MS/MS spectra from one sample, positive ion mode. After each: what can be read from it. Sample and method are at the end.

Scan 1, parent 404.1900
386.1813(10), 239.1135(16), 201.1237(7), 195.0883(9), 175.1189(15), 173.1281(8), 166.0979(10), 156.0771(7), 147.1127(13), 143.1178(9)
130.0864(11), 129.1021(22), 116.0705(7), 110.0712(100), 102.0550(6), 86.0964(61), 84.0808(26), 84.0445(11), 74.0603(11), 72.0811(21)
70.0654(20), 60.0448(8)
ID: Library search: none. No formula scored well. Mass differences fit H2O to 386.1813. Small ions: 147.1127 C6H15N2O2+, 130.0864 C6H12NO2+, 116.0705 C5H10NO2+, 110.0712 C5H8N3+, 102.0550 C4H8NO2+, 86.0964 C5H12N+, 84.0808 C5H10N+, 84.0445 C4H6NO+, 74.0603 C3H8NO+, 72.0811 C4H10N+, 70.0654 C4H8N+, 60.0448 C2H6NO+. Commonly read as 110.0712 (histidine immonium), 86.0964 (leucine or isoleucine immonium), 84.0808 (lysine or pipecolate immonium), though other structures fit. Eluted at 0.5 min.

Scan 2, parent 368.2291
368.2293(10) (C17H30N5O4+ precursor), 251.1497(5) (C12H19N4O2+ loss of C5H11NO2), 237.1346(36) (C11H17N4O2+ loss of C6H13NO2), 223.1556(9) (C11H19N4O+ loss of C6H11NO3), 209.1396(51) (C10H17N4O+ loss of C7H13NO3), 192.1133(4), 182.0824(4), 164.1183(18) (C9H14N3+), 156.0767(11) (C6H10N3O2+), 138.0661(10) (C6H8N3O+)
136.0757(12) (C8H10NO+), 129.1023(5) (C6H13N2O+), 120.0807(7) (C8H10N+), 111.0746(3), 110.0712(100) (C5H8N3+), 86.0964(11) (C5H12N+), 84.0808(9) (C5H10N+), 84.0444(8) (C4H6NO+), 72.0811(15) (C4H10N+), 70.0654(10) (C4H8N+)
ID: C17H30N5O4+; most likely C17H29N5O4 as [M+H]+. No structure assigned. (p = 1.00). Eluted at 0.5 min.
Possible structures for C17H29N5O4 [M+H]+ (probability): CCC(C)C(NC(=O)C(NC(=O)C(N)Cc1cnc[nH]1)C(C)C)C(=O)O, p=0.17 | CC(C)CC(NC(=O)C(NC(=O)C(N)Cc1cnc[nH]1)C(C)C)C(=O)O, p=0.06 | not listed, p=0.77

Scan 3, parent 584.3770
584.3755(24) (C27H50N7O7+ precursor), 372.2256(24), 301.1870(100) (C13H25N4O4+), 244.1642(6), 226.1188(7) (C10H16N3O3+), 213.1602(25) (C11H21N2O2+), 204.1342(44) (C8H18N3O3+), 185.1643(31) (C10H21N2O+), 173.0912(7) (C7H13N2O3+), 169.0966(6) (C8H13N2O2+)
155.0818(11) (C7H11N2O2+), 147.1129(28) (C6H15N2O2+), 141.1025(7) (C7H13N2O+), 136.0758(10) (C8H10NO+), 130.0863(18) (C6H12NO2+), 129.1025(41) (C6H13N2O+), 110.0714(24) (C5H8N3+), 86.0965(39) (C5H12N+), 84.0807(32) (C5H10N+), 84.0445(9) (C4H6NO+)
72.0811(19) (C4H10N+), 70.0654(73) (C4H8N+)
ID: C27H50N7O7+; most likely C27H49N7O7 as [M+H]+. No structure assigned. (p = 0.73). Eluted at 0.5 min.

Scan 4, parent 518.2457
259.0910(25), 241.0818(16) (C10H13N2O5+), 201.0876(15) (C8H13N2O4+), 197.1288(31) (C10H17N2O2+), 196.1442(24) (C10H18N3O+), 175.1188(15) (C6H15N4O2+), 148.0605(15) (C5H10NO4+), 147.1129(35) (C6H15N2O2+), 141.0661(16) (C6H9N2O2+), 130.0860(25) (C6H12NO2+)
130.0498(22) (C5H8NO3+), 129.1023(57) (C6H13N2O+), 129.0656(24) (C5H9N2O2+), 116.0704(16) (C5H10NO2+), 110.0711(29) (C5H8N3+), 102.0548(45) (C4H8NO2+), 101.0709(18) (C4H9N2O+), 86.0965(100) (C5H12N+), 84.0808(55) (C5H10N+), 84.0444(54) (C4H6NO+)
72.0810(70) (C4H10N+), 70.0654(45) (C4H8N+)
ID: Best ion formula, uncertain: C21H36N5O10+. (p = 0.53). Eluted at 0.5 min.

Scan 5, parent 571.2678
285.1568(7), 266.1258(29) (C11H16N5O3+), 249.0984(17) (C11H13N4O3+), 244.1651(38) (C11H22N3O3+), 227.1038(5), 209.1045(5), 186.0871(5) (C7H12N3O3+), 175.1180(7), 156.0762(5) (C6H10N3O2+), 155.0927(41) (C6H11N4O+)
155.0817(5) (C7H11N2O2+), 147.1129(17) (C6H15N2O2+), 130.0858(7) (C6H12NO2+), 129.1020(33) (C6H13N2O+), 110.0712(100) (C5H8N3+), 101.0710(6) (C4H9N2O+), 86.0967(17) (C5H12N+), 84.0810(21) (C5H10N+), 84.0446(4) (C4H6NO+), 74.0600(6) (C3H8NO+)
72.0810(24) (C4H10N+), 70.0654(49) (C4H8N+)
ID: Likely CSCCC(NC(=O)C(NC(=O)CNC(=O)C(CCC(N)=O)NC(=O)C(N)Cc1cnc[nH]1)C(C)C)C(=O)O or a close isomer (C23H38N8O7S, [M+H]+). (p = 0.70). Eluted at 0.5 min.
Possible structures for C23H38N8O7S [M+H]+ (probability): CSCCC(NC(=O)C(NC(=O)CNC(=O)C(CCC(N)=O)NC(=O)C(N)Cc1cnc[nH]1)C(C)C)C(=O)O, p=0.70 | not listed, p=0.30

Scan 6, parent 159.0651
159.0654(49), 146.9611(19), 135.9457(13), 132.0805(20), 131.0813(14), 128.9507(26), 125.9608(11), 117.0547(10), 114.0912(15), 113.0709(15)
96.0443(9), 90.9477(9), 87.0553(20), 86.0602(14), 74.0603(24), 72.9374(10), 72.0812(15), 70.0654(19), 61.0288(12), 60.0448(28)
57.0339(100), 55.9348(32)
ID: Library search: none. No formula scored well. Mass differences fit C2H2O to 117.0547. Small ions: 117.0547 C5H9O3+, 113.0709 C5H9N2O+, 96.0443 C5H6NO+, 87.0553 C3H7N2O+, 86.0602 C4H8NO+, 61.0288 C2H5O2+, 57.0339 C3H5O+. Eluted at 0.5 min.

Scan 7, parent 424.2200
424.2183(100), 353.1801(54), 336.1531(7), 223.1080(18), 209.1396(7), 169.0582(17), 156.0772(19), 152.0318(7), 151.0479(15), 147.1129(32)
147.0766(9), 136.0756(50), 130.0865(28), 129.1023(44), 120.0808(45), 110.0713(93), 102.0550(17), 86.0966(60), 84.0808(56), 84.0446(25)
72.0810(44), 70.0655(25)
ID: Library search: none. No formula scored well. Small ions: 147.1129 C6H15N2O2+, 147.0766 C5H11N2O3+, 136.0756 C8H10NO+, 130.0865 C6H12NO2+, 129.1023 C6H13N2O+, 120.0808 C8H10N+, 110.0713 C5H8N3+, 102.0550 C4H8NO2+, 86.0966 C5H12N+, 84.0808 C5H10N+, 84.0446 C4H6NO+, 72.0810 C4H10N+, 70.0655 C4H8N+. Commonly read as 136.0756 (tyrosine immonium), 120.0808 (phenylalanine immonium), 110.0713 (histidine immonium), though other structures fit. Eluted at 0.6 min.

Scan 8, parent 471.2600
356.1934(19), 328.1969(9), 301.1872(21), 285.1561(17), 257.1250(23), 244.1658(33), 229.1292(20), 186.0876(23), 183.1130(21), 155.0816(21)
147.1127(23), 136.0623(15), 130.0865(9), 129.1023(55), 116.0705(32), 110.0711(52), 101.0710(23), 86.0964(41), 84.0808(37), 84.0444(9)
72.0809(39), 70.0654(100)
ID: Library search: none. Ranked ion formulas (unconfirmed): C25H35N4O5+ (90% of fragment height). Small ions: 155.0816 C7H11N2O2+, 147.1127 C6H15N2O2+, 130.0865 C6H12NO2+, 129.1023 C6H13N2O+, 116.0705 C5H10NO2+, 110.0711 C5H8N3+, 101.0710 C4H9N2O+, 86.0964 C5H12N+, 84.0808 C5H10N+, 84.0444 C4H6NO+, 72.0809 C4H10N+, 70.0654 C4H8N+. Commonly read as 110.0711 (histidine immonium), 86.0964 (leucine or isoleucine immonium), 84.0808 (lysine or pipecolate immonium), though other structures fit. Eluted at 0.6 min.

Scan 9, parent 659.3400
544.2682(9), 538.5580(6), 526.2595(7), 206.9225(6), 187.1072(7) (C8H15N2O3+), 175.1191(5) (C6H15N4O2+), 130.0872(6) (C6H12NO2+), 126.0913(100) (C7H12NO+), 103.9362(5), 97.8764(6)
86.0965(11) (C5H12N+), 84.0809(55) (C5H10N+), 72.0810(12) (C4H10N+), 70.0655(11) (C4H8N+)
ID: Best ion formula, uncertain: C32H47N6O9+. The call may need more than this one scan. (p = 0.76). Eluted at 0.6 min.

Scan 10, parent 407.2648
407.2698(27) (C21H35N4O4+ precursor), 294.1812(5) (C15H24N3O3+ loss of C6H11NO), 261.1596(5) (C15H21N2O2+ loss of C6H14N2O2), 260.1959(7) (C12H26N3O3+ loss of C9H9NO), 233.1642(50) (C14H21N2O+ loss of C7H14N2O3), 189.0868(5) (C7H13N2O4+), 173.1284(17) (C8H17N2O2+), 147.1126(83) (C6H15N2O2+), 136.0758(18) (C8H10NO+), 130.0861(67) (C6H12NO2+)
129.1023(40) (C6H13N2O+), 120.0807(84) (C8H10N+), 116.0706(8) (C5H10NO2+), 110.0711(30) (C5H8N3+), 88.0394(7) (C3H6NO2+), 86.0964(100) (C5H12N+), 84.0808(66) (C5H10N+), 84.0445(19) (C4H6NO+), 74.0602(11) (C3H8NO+), 72.0811(25) (C4H10N+)
70.0655(40) (C4H8N+), 60.0448(5) (C2H6NO+)
ID: [M+H]+ of C21H34N4O4; a weak lead is FIK, CCC(C)C(NC(=O)C(N)Cc1ccccc1)C(=O)NC(CCCCN)C(=O)O or something close to it. (p = 0.53). Eluted at 0.6 min.
Possible structures for C21H34N4O4 [M+H]+ (probability): phenylalanylleucyllysine, CC(C)CC(NC(=O)C(N)Cc1ccccc1)C(=O)NC(CCCCN)C(=O)O, p=0.19 | FIK, CCC(C)C(NC(=O)C(N)Cc1ccccc1)C(=O)NC(CCCCN)C(=O)O, p=0.13 | leucylphenylalanyllysine, CC(C)CC(N)C(=O)NC(Cc1ccccc1)C(=O)NC(CCCCN)C(=O)O, p=0.03 | not listed, p=0.65

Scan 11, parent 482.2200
482.2159(9), 417.0524(8), 294.1443(14) (C14H20N3O4+ loss of C5H13N2NaO4), 264.7230(7), 234.2932(7), 156.0766(9) (C6H10N3O2+), 147.0765(41) (C5H11N2O3+), 137.1721(7), 136.0755(40) (C8H10NO+), 130.0858(12) (C6H12NO2+)
130.0498(10) (C5H8NO3+), 129.1021(34) (C6H13N2O+), 120.0807(100) (C8H10N+), 110.0712(59) (C5H8N3+), 87.0556(12) (C3H7N2O+), 86.0965(42) (C5H12N+), 84.0810(34) (C5H10N+), 84.0446(11) (C4H6NO+), 74.0603(14) (C3H8NO+), 72.0808(17) (C4H10N+)
70.0655(37) (C4H8N+), 60.0445(7) (C2H6NO+)
ID: Best ion formula, uncertain: C19H33N5NaO8+. Another ion of the same compound would help confirm this. (p = 0.64). Eluted at 0.6 min.

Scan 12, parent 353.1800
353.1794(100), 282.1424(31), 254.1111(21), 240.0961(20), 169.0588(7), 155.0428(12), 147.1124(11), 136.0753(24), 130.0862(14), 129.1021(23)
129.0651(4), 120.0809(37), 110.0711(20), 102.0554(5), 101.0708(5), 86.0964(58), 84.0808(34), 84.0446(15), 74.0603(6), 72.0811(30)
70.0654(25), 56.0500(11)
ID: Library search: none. No formula scored well. Small ions: 147.1124 C6H15N2O2+, 130.0862 C6H12NO2+, 120.0809 C8H10N+, 110.0711 C5H8N3+, 102.0554 C4H8NO2+, 101.0708 C4H9N2O+, 86.0964 C5H12N+, 84.0808 C5H10N+, 84.0446 C4H6NO+, 74.0603 C3H8NO+, 72.0811 C4H10N+, 70.0654 C4H8N+, 56.0500 C3H6N+. Commonly read as 120.0809 (phenylalanine immonium), 110.0711 (histidine immonium), 86.0964 (leucine or isoleucine immonium), though other structures fit. Eluted at 0.6 min.

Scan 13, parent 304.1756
304.1766(81) (C15H22N5O2+ precursor), 287.1505(13) (C15H19N4O2+ loss of NH3), 246.1315(6), 245.1284(100) (C14H17N2O2+ loss of CH5N3), 244.1451(6) (C14H18N3O+ loss of CH4N2O), 217.1337(30) (C13H17N2O+ loss of C2H5N3O), 216.1499(3), 200.1071(5) (C13H14NO+ loss of C2H8N4O), 175.1190(3), 175.0869(4)
129.1024(4) (C6H13N2O+ loss of C9H9N3O), 120.0808(7) (C8H10N+ loss of C7H12N4O2), 110.0712(4), 98.0600(10) (C5H8NO+), 91.0542(4), 86.0965(8) (C5H12N+), 84.0809(4) (C5H10N+), 72.0811(3), 70.0654(7) (C4H8N+), 60.0561(4)
ID: Likely N=C(N)NCCCC1NC(=O)C(Cc2ccccc2)NC1=O or a close isomer (C15H21N5O2, [M+H]+). (p = 0.75). Eluted at 0.6 min.
Possible structures for C15H21N5O2 [M+H]+ (probability): N=C(N)NCCCC1NC(=O)C(Cc2ccccc2)NC1=O, p=0.75 | not listed, p=0.25

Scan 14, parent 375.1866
244.0924(26) (C9H14N3O5+ loss of C6H13NO2), 243.1323(10), 226.0824(26) (C9H12N3O4+ loss of C6H15NO3), 216.0981(35) (C8H14N3O4+ loss of C7H13NO3), 201.1230(29) (C9H17N2O3+ loss of C6H10N2O4), 199.0714(20) (C8H11N2O4+ loss of C7H16N2O3), 185.0560(12) (C7H9N2O4+ loss of C8H18N2O3), 183.1130(12) (C9H15N2O2+ loss of C6H12N2O5), 181.0608(19) (C8H9N2O3+ loss of C7H18N2O4), 157.0611(12) (C6H9N2O3+)
147.1128(39) (C6H15N2O2+), 136.0756(11) (C8H10NO+), 132.1018(16) (C6H14NO2+), 130.0863(31) (C6H12NO2+), 129.1022(42) (C6H13N2O+), 102.0549(43) (C4H8NO2+), 87.0554(26) (C3H7N2O+), 86.0965(100) (C5H12N+), 84.0809(47) (C5H10N+), 84.0444(33) (C4H6NO+)
72.0810(49) (C4H10N+), 70.0654(36) (C4H8N+)
ID: [M+H]+ of C15H26N4O7; a weak lead is Asn-Glu-Ile, CCC(C)C(NC(=O)C(CCC(=O)O)NC(=O)C(N)CC(N)=O)C(=O)O or something close to it. A better scan would help confirm this. (p = 0.51). Eluted at 0.6 min.

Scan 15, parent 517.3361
517.3342(45) (C23H45N6O7+ precursor), 272.1608(22) (C12H22N3O4+), 215.1396(25) (C10H19N2O3+), 197.1290(26) (C10H17N2O2+), 187.1444(33) (C9H19N2O2+), 175.1194(25) (C6H15N4O2+), 158.0921(9) (C6H12N3O2+), 147.1132(38) (C6H15N2O2+), 143.1179(12) (C7H15N2O+), 130.0859(30) (C6H12NO2+)
130.0493(7) (C5H8NO3+), 129.1023(59) (C6H13N2O+), 129.0655(9) (C5H9N2O2+), 116.0709(8) (C5H10NO2+), 102.0550(33) (C4H8NO2+), 101.0710(34) (C4H9N2O+), 86.0964(100) (C5H12N+), 84.0809(65) (C5H10N+), 84.0446(31) (C4H6NO+), 74.0604(8) (C3H8NO+)
72.0810(82) (C4H10N+), 70.0654(58) (C4H8N+)
ID: Best ion formula, uncertain: C23H45N6O7+. (p = 0.67). Eluted at 0.6 min.

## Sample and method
Species: Mus musculus
Mass spectrometer: Q Exactive
Preparation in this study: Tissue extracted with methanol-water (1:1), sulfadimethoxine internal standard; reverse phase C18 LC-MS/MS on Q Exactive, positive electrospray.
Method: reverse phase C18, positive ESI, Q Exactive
Extract: methanol-water (1:1)
Data set: ABX 3D Mouse Plates 1-16
